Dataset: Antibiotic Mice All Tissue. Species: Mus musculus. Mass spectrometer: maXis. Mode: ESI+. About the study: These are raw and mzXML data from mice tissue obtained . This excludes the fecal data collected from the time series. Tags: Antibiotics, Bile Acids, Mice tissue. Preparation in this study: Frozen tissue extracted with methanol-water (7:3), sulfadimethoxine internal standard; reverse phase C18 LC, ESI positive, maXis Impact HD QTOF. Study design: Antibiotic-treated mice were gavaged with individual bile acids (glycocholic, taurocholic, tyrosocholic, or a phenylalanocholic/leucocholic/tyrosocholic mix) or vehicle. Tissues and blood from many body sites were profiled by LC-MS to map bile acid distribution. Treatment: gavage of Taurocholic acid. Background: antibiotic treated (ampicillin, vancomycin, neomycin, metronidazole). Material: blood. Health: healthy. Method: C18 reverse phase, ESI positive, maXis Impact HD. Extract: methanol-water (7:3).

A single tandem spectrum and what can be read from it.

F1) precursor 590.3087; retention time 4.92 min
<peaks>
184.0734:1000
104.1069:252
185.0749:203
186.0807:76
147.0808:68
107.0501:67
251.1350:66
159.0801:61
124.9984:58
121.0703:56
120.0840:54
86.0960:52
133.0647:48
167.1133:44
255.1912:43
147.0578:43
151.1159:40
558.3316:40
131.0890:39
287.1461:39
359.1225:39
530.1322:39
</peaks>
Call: Ion formula probably C28H49NO10P+.
Possible structures for C28H50NO11P [M+H-H2O]+ (probability): 2-(prostaglandin G2)-glycero-3-phosphocholine, CCCCCC(C=CC1C2CC(OO2)C1CC=CCCCC(=O)OC(CO)COP(=O)([O-])OCC[N+](C)(C)C)OO: 0.21; CCCCCC(O)C=CC1C(O)CC(O)C1CC=CCC(=O)OCC(COP(=O)([O-])OCC[N+](C)(C)C)OC(C)=O: 0.05; CCCCCC(O)C=CC1C(O)CC(O)C1CC=CCC(=O)OC(COC(C)=O)COP(=O)([O-])OCC[N+](C)(C)C: 0.03; none of these: 0.71
Peaks: m/z 86.0960 C5H12N+; m/z 104.1069 C5H14NO+; m/z 107.0501 C7H7O+; m/z 124.9984 C2H6O4P+; m/z 133.0647 C9H9O+; m/z 147.0808 C10H11O+; m/z 159.0801 C11H11O+
